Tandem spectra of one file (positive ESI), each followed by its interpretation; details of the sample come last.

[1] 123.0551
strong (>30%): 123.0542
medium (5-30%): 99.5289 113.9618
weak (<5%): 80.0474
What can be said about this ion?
Ion formula probably C6H7N2O+. A better scan would help confirm this. Observed at 2.1 min.

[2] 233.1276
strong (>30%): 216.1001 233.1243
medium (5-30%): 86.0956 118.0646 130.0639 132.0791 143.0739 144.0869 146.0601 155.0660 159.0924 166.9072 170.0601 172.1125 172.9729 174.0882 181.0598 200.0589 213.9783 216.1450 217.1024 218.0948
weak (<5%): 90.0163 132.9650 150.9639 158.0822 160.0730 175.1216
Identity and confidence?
C13H17N2O2+; most likely C13H16N2O2 as [M+H]+. No structure assigned. A better scan would help confirm this. (p = 0.83). Observed at 2.1 min.
Ranked candidates for C13H16N2O2 [M+H]+: Tryptophan ethyl ester, CCOC(=O)C(N)Cc1c[nH]c2ccccc12: 0.22 | something else: 0.78
Annotated peaks: 86.0956: C5H12N+ | 118.0646: C8H8N+ | 130.0639: C9H8N+ | 132.0791: C9H10N+ | 146.0601: C9H8NO+ loss of C4H9NO | 170.0601: C11H8NO+ loss of C2H9NO | 175.1216: C11H15N2+ loss of C2H2O2 | 216.1001: C13H14NO2+ loss of NH3

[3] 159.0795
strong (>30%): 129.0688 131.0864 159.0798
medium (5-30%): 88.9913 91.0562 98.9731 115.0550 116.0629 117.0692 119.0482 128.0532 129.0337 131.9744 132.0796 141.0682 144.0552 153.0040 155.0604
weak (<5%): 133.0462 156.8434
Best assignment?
The ion is C11H11O+. A better scan would help confirm this. Observed at 2.2 min.

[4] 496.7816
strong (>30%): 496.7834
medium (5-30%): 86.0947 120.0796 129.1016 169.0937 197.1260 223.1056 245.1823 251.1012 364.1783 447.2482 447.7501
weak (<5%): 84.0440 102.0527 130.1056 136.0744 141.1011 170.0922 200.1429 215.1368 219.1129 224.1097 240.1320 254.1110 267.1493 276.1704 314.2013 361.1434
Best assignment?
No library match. No formula scored well. Small ions: 120.0796 C8H10N+, 84.0440 C4H6NO+. Often a marker: 120.0796 (phenylalanine immonium), 84.0440 (glutamate or glutamine fragment); isomers are possible. Observed at 2.2 min.

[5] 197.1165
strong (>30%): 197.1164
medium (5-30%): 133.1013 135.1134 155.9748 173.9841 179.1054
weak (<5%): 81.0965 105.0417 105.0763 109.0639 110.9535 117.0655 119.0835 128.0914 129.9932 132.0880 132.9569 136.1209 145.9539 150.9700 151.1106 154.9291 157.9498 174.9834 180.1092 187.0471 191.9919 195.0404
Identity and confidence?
The ion is C11H17O3+. A better scan would help confirm this. Observed at 2.2 min.

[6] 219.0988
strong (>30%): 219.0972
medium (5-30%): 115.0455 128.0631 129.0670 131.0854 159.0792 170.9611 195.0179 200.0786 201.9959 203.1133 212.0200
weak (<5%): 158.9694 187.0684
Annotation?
Ion formula probably C11H16NaO3+. (p = 0.75). Observed at 2.3 min.
Annotated peaks: 131.0854: C10H11+ loss of CH5NaO3 | 159.0792: C11H11O+ loss of H5NaO2 | 219.0972: precursor

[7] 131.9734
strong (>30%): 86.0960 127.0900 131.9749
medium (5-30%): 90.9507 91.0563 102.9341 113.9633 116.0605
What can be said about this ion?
Probably not a sample metabolite as such: iron adduct ion, FeC2H6NO2+. A better scan would help confirm this. (p = 0.92). Observed at 2.4 min.

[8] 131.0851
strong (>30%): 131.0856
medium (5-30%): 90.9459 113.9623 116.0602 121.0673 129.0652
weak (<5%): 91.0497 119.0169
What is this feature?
Ion formula probably C10H11+. Observed at 2.4 min.

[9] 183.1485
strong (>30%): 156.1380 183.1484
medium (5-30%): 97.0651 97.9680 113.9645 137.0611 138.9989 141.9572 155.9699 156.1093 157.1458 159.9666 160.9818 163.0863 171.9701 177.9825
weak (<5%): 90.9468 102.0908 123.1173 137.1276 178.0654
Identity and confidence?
C10H19N2O+; most likely C10H18N2O as [M+H]+. No structure assigned. A better scan would help confirm this. (p = 0.86). Observed at 2.5 min.
Annotated peaks: 97.0651: C6H9O+ loss of C4H10N2 | 102.0908: C5H12NO+ loss of C5H7N | 156.1380: C9H18NO+ loss of HCN | 183.1484: precursor

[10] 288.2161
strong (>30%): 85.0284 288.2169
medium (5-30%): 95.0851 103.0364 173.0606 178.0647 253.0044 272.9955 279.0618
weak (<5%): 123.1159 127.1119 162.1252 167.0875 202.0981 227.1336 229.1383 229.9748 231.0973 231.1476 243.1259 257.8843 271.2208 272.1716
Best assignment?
The ion is C15H30NO4+. Observed at 2.5 min.

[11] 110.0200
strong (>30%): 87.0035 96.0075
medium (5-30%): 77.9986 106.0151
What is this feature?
Probably not a sample metabolite as such: magnesium adduct ion, MgC2H4N3O+. A better scan would help confirm this. (p = 0.90). Observed at 2.6 min.

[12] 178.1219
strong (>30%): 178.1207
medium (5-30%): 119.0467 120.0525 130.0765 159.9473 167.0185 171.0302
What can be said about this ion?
Ion formula probably C11H16NO+. Observed at 2.6 min.

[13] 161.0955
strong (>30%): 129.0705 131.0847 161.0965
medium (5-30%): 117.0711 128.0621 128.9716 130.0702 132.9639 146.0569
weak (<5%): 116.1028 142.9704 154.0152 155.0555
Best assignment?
Ion formula probably C11H13O+. A better scan would help confirm this. Observed at 2.6 min.

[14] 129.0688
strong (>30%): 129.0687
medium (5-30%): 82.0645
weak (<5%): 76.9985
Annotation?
Ion formula probably C10H9+. A better scan would help confirm this. Observed at 2.6 min.

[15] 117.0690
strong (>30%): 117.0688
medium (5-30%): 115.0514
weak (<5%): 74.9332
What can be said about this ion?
Ion formula probably C9H9+. A better scan would help confirm this. Observed at 2.7 min.

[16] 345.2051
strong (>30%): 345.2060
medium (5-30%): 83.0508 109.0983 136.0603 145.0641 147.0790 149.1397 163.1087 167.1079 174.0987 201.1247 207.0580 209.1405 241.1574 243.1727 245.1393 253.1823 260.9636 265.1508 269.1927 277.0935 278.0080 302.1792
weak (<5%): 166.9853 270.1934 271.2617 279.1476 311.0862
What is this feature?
The ion is C21H29O4+. Observed at 2.7 min.

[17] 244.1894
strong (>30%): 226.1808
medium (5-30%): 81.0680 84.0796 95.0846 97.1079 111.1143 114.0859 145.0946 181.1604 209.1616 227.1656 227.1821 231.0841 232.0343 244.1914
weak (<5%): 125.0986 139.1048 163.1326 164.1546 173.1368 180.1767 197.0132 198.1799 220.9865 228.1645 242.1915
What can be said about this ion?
The ion is C13H26NO3+. Observed at 2.7 min.

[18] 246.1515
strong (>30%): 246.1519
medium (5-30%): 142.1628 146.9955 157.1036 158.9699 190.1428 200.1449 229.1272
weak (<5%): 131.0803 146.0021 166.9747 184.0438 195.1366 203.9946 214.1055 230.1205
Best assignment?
The ion is C12H24NO2S+. A better scan would help confirm this. Observed at 2.8 min.

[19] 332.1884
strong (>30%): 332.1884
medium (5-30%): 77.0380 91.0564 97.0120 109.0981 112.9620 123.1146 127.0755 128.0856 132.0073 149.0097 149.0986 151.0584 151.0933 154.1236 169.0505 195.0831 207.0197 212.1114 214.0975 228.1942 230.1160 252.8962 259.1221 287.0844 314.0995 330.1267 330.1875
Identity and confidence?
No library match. No formula scored well. Small ions: 127.0755 C7H11O2+, 77.0380 C6H5+. Observed at 2.8 min.

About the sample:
Species: Mus musculus
MS platform: maXis
Sample metadata: health: autism spectrum disorder model
Project: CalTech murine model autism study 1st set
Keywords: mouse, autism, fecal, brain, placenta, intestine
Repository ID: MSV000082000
